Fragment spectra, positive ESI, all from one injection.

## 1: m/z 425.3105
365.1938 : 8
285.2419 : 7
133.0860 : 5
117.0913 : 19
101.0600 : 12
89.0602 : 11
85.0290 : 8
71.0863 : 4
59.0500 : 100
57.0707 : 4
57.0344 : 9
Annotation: [M+H]+ of C21H44O8; best candidate, uncertain: PPG (7), CC(O)COC(C)COC(C)COC(C)COC(C)COC(C)COC(C)CO. Class: Organooxygen compounds. (p = 0.70). Retention 1364 s.
Fragment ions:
- 133.0860 C6H13O3+
- 117.0913 C6H13O2+
- 101.0600 C5H9O2+
- 89.0602 C4H9O2+
- 85.0290 C4H5O2+
- 71.0863 C5H11+
- 59.0500 C3H7O+
- 57.0707 C4H9+
- 57.0344 C3H5O+
Candidates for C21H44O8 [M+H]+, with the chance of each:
- PPG (7), CC(O)COC(C)COC(C)COC(C)COC(C)COC(C)COC(C)CO, p=0.70
- something else, p=0.30

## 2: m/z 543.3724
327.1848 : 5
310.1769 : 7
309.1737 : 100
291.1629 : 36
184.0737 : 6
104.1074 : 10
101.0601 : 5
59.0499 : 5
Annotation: Small ions: 104.1074 C5H14NO+, 101.0601 C5H9O2+, 59.0499 C3H7O+. No formula scored well. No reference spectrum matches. Retention 1357 s.

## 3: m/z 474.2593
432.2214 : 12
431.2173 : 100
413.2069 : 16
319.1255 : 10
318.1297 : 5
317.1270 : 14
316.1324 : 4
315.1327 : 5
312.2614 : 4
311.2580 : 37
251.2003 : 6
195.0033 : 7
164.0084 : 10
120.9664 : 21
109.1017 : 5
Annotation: A weak lead: LPE 16:1, C21H42NO7P, [M+Na]+. (p = 0.51). Retention 1360 s.
Fragment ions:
- 431.2173 C19H37NaO7P+ (C2H5N lost)
- 413.2069 C19H35NaO6P+ (C2H7NO lost)
- 311.2580 C19H35O3+
- 195.0033 C3H9NaO6P+
- 164.0084 C2H8NNaO4P+
- 109.1017 C8H13+

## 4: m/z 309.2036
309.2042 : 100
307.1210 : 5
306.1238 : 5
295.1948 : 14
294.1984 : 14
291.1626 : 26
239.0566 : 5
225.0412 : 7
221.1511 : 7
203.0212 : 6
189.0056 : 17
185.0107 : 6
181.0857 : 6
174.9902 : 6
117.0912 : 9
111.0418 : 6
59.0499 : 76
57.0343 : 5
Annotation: Best ion formula, uncertain: C16H30NaO4+. (p = 0.59). Retention 1353 s.
Fragment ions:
- 309.2042 C16H30NaO4+ precursor
- 221.1511 C12H22NaO2+ (C4H8O2 lost)
- 117.0912 C6H13O2+
- 111.0418 C4H8NaO2+
- 59.0499 C3H7O+
- 57.0343 C3H5O+

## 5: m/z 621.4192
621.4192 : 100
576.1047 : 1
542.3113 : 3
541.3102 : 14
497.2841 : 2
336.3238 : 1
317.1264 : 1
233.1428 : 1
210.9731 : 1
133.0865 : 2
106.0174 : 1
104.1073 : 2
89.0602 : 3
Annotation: Ion formula C30H62NaO11+; adduct and structure open. This ion alone may not settle the call. Retention 1362 s.

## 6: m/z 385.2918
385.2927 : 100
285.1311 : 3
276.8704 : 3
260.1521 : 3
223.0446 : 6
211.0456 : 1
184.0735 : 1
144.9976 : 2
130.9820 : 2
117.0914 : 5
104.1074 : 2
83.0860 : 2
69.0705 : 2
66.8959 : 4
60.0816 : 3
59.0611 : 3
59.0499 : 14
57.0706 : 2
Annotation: Best ion formula, uncertain: C20H42NaO5+. This ion alone may not settle the call. Retention 1358 s.

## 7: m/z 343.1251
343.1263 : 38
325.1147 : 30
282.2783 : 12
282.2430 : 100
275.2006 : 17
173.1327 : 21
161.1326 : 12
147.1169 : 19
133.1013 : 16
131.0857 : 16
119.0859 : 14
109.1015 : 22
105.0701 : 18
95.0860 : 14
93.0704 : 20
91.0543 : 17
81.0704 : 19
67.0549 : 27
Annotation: Neutral losses: H2O to 325.1147. Small ions: 161.1326 C12H17+, 147.1169 C11H15+, 133.1013 C10H13+, 131.0857 C10H11+, 119.0859 C9H11+, 109.1015 C8H13+, 105.0701 C8H9+, 95.0860 C7H11+, 93.0704 C7H9+, 91.0543 C7H7+, 81.0704 C6H9+, 67.0549 C5H7+. Commonly read as 91.0543 (benzyl or tropylium), though other structures fit. No formula scored well. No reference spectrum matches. Retention 1359 s.

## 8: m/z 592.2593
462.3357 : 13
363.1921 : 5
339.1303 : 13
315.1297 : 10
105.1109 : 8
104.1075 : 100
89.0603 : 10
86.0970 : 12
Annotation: Small ions: 104.1075 C5H14NO+, 89.0603 C4H9O2+, 86.0970 C5H12N+. Commonly read as 104.1075 (choline), though other structures fit. No formula scored well. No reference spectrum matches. Retention 1360 s.

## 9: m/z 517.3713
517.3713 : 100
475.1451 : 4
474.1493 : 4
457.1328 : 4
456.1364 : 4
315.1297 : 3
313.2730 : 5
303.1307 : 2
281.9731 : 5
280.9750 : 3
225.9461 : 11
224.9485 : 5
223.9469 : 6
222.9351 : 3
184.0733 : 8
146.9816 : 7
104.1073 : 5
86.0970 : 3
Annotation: Small ions: 104.1073 C5H14NO+, 86.0970 C5H12N+. Commonly read as 104.1073 (choline), though other structures fit. No formula scored well. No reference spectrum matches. Retention 1354 s.

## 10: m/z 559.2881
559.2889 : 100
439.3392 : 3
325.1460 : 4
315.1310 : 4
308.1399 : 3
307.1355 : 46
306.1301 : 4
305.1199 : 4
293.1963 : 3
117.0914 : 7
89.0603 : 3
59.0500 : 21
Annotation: Small ions: 117.0914 C6H13O2+, 89.0603 C4H9O2+. No formula scored well. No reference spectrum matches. Retention 1363 s.

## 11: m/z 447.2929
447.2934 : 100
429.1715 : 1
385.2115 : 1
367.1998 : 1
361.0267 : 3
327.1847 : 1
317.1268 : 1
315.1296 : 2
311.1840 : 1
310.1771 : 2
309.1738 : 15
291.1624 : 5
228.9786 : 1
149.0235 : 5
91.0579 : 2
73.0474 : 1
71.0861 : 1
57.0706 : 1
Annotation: Ion formula C21H44NaO8+; adduct and structure open. This ion alone may not settle the call. Retention 1357 s.

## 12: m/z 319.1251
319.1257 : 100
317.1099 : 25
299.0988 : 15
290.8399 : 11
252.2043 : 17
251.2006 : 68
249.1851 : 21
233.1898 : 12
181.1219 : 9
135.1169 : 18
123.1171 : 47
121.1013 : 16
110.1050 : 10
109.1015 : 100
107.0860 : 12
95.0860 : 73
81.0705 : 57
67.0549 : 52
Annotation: Small ions: 135.1169 C10H15+, 123.1171 C9H15+, 121.1013 C9H13+, 109.1015 C8H13+, 107.0860 C8H11+, 95.0860 C7H11+, 81.0705 C6H9+, 67.0549 C5H7+. No formula scored well. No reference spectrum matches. Retention 1358 s.

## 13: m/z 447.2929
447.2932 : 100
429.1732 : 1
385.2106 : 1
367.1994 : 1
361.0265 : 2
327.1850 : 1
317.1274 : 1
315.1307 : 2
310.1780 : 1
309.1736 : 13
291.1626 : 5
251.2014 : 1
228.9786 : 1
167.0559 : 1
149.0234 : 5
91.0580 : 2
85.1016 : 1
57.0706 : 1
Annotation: Ion formula C21H44NaO8+; adduct and structure open. This ion alone may not settle the call. Retention 1352 s.

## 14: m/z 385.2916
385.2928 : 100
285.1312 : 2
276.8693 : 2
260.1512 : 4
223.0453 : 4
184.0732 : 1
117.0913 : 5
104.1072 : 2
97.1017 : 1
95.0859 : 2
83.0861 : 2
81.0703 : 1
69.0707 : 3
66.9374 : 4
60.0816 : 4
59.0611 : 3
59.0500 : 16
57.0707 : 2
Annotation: Tentatively 3,6,9,12-Tetraoxatetracosan-1-ol, CCCCCCCCCCCCOCCOCCOCCOCCO or a related isomer (C20H42O5, [M+Na]+). This ion alone may not settle the call. (p = 0.51). Retention 1352 s.
Fragment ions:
- 385.2928 C20H42NaO5+ precursor
- 117.0913 C6H13O2+
- 97.1017 C7H13+
- 95.0859 C7H11+
- 83.0861 C6H11+
- 81.0703 C6H9+
- 69.0707 C5H9+
- 59.0500 C3H7O+
- 57.0707 C4H9+

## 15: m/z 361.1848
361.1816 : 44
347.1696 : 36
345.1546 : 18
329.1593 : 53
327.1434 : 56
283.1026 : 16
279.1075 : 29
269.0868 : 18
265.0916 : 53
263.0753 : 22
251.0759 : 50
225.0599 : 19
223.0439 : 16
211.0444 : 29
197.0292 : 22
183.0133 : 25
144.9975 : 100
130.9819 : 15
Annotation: Neutral losses: CH4O to 329.1593. No formula scored well. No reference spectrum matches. Retention 1355 s.

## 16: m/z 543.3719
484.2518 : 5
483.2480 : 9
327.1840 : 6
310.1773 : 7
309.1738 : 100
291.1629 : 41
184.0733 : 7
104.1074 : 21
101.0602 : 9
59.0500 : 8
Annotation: Small ions: 104.1074 C5H14NO+, 101.0602 C5H9O2+. Commonly read as 104.1074 (choline), though other structures fit. No formula scored well. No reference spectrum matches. Retention 1363 s.

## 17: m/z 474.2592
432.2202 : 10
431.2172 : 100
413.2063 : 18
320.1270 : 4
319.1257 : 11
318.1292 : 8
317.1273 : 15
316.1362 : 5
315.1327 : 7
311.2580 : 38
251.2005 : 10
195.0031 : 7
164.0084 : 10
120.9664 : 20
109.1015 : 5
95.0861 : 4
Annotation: A weak lead: LPE 16:1, C21H42NO7P, [M+Na]+. (p = 0.51). Retention 1355 s.
Fragment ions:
- 431.2172 C19H37NaO7P+ (C2H5N lost)
- 413.2063 C19H35NaO6P+ (C2H7NO lost)
- 311.2580 C19H35O3+
- 251.2005 C16H27O2+
- 195.0031 C3H9NaO6P+
- 164.0084 C2H8NNaO4P+
- 109.1015 C8H13+
- 95.0861 C7H11+

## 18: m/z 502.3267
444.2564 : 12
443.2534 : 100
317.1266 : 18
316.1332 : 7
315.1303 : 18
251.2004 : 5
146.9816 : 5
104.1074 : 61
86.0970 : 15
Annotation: Ion C24H50NNaO6P+, likely [M+Na]+ of C24H50NO6P; structure open. Class: Glycerophospholipids. (p = 0.96). Retention 1362 s.
Fragment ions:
- 443.2534 C21H41NaO6P+ (C3H9N lost)
- 146.9816 C2H5NaO4P+
- 104.1074 C5H14NO+
- 86.0970 C5H12N+

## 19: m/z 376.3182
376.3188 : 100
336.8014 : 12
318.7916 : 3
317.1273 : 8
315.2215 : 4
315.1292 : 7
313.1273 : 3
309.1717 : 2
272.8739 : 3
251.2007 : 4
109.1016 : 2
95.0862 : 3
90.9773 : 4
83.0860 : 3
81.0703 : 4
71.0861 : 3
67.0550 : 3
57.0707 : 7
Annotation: Ion formula C22H43NNaO2+; adduct and structure open. This ion alone may not settle the call. Retention 1355 s.

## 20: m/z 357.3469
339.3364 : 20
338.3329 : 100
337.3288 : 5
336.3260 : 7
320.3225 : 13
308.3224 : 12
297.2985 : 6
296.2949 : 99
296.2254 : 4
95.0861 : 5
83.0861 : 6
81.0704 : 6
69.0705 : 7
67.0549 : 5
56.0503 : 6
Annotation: Small ions: 95.0861 C7H11+, 83.0861 C6H11+, 81.0704 C6H9+, 69.0705 C5H9+. No formula scored well. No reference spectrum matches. Retention 1357 s.

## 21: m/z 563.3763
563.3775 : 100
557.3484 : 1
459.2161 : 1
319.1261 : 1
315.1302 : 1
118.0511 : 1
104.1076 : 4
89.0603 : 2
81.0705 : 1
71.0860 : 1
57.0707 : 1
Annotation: Ion formula C27H56NaO10+; adduct and structure open. This ion alone may not settle the call. Retention 1360 s.

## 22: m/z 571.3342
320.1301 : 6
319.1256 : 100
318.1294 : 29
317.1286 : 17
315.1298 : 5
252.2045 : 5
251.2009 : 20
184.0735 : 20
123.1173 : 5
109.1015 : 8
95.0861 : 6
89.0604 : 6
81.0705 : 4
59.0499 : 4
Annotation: Small ions: 123.1173 C9H15+, 109.1015 C8H13+, 95.0861 C7H11+, 89.0604 C4H9O2+. No formula scored well. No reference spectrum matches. Retention 1355 s.

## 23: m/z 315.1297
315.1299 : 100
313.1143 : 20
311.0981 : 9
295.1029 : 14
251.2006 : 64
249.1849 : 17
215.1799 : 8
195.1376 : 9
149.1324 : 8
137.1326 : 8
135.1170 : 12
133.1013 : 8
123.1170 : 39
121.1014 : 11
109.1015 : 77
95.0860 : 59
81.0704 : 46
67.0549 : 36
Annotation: Small ions: 149.1324 C11H17+, 137.1326 C10H17+, 109.1015 C8H13+, 95.0860 C7H11+, 81.0704 C6H9+, 67.0549 C5H7+. No formula scored well. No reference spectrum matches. Retention 1357 s.

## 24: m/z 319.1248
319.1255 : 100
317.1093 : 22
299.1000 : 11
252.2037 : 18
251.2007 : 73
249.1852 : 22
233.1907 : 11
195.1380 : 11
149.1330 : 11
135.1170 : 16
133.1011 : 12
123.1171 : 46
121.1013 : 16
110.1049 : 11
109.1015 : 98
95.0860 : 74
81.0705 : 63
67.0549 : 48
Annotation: Small ions: 135.1170 C10H15+, 133.1011 C10H13+, 123.1171 C9H15+, 121.1013 C9H13+, 109.1015 C8H13+, 95.0860 C7H11+, 81.0705 C6H9+, 67.0549 C5H7+. No formula scored well. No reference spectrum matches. Retention 1364 s.

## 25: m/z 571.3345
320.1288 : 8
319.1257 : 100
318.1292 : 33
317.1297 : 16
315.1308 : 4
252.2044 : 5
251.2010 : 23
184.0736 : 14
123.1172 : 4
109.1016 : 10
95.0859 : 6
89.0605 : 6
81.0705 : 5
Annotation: Small ions: 109.1016 C8H13+, 95.0859 C7H11+, 89.0605 C4H9O2+. No formula scored well. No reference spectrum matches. Retention 1362 s.

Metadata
Organism: Bathymodiolus puteoserpentis
Acquired on: Q Exactive
Preparation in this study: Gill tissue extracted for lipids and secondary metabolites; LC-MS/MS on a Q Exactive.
Run details: material: gill tissue
Dataset: Bathymodiolus comp
